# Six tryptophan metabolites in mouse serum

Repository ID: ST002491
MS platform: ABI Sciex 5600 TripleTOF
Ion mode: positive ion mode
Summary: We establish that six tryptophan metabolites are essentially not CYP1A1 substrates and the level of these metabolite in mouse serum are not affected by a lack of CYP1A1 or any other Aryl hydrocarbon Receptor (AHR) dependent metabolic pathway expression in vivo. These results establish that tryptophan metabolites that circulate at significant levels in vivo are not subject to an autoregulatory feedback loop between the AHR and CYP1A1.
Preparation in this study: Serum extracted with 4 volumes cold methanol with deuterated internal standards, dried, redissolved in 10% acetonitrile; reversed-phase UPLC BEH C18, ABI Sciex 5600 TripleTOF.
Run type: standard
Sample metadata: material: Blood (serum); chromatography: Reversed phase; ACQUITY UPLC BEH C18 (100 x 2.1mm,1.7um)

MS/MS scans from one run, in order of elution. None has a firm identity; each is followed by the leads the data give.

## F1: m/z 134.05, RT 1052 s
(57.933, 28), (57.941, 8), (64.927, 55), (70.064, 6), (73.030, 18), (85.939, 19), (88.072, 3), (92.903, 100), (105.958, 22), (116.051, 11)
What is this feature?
Likely inorganic or metal-containing ion. (p = 0.80)

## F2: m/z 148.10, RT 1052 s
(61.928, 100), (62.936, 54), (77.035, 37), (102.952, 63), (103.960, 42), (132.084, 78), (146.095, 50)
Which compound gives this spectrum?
Likely inorganic or metal-containing ion. A better scan would help confirm this. (p = 0.78)

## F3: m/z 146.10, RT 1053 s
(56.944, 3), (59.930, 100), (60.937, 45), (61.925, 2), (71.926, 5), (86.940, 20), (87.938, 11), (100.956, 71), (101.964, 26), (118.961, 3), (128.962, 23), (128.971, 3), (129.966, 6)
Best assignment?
Likely inorganic or metal-containing ion. (p = 0.80)

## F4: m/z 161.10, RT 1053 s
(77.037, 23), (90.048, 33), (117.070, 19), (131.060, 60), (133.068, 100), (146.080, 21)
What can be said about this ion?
No formula scored well. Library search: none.

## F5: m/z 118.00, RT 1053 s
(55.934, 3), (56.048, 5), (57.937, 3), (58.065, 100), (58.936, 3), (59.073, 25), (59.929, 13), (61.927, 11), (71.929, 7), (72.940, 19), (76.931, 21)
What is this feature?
Likely inorganic or metal-containing ion. A better scan would help confirm this. (p = 0.78)

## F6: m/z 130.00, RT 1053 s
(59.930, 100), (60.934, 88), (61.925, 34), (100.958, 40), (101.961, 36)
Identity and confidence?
Likely inorganic or metal-containing ion. A better scan would help confirm this. (p = 0.78)

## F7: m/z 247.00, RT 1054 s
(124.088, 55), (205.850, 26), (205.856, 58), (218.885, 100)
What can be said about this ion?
Likely inorganic or metal-containing ion. A better scan would help confirm this. (p = 0.78)

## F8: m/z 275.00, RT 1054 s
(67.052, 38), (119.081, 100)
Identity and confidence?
Likely inorganic or metal-containing ion. A better scan would help confirm this. (p = 0.78)

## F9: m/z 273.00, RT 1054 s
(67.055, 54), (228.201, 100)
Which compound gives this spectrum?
Likely inorganic or metal-containing ion. A better scan would help confirm this. (p = 0.78)

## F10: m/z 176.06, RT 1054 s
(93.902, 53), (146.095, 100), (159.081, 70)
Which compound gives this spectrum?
Likely inorganic or metal-containing ion. A better scan would help confirm this. (p = 0.78)

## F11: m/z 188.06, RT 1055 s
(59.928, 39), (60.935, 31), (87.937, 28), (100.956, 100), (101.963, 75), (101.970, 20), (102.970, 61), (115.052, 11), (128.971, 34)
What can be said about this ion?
Likely inorganic or metal-containing ion. (p = 0.80)

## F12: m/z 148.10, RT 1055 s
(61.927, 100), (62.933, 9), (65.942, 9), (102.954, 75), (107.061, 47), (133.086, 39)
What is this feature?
Likely inorganic or metal-containing ion. A better scan would help confirm this. (p = 0.78)

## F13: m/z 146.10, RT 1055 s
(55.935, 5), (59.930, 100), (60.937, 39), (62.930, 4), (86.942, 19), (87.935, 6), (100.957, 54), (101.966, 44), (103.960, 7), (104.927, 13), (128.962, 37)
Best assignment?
Likely inorganic or metal-containing ion. (p = 0.80)

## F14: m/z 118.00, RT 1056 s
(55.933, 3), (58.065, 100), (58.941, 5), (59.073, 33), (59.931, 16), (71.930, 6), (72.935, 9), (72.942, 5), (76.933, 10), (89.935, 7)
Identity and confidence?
Likely inorganic or metal-containing ion. A better scan would help confirm this. (p = 0.78)

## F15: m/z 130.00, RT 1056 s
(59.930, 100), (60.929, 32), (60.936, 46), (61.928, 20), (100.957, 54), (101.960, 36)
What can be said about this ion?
Likely inorganic or metal-containing ion. (p = 0.80)

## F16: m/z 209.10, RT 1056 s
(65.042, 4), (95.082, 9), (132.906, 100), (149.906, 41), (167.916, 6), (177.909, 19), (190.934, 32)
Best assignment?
Likely inorganic or metal-containing ion. (p = 0.80)
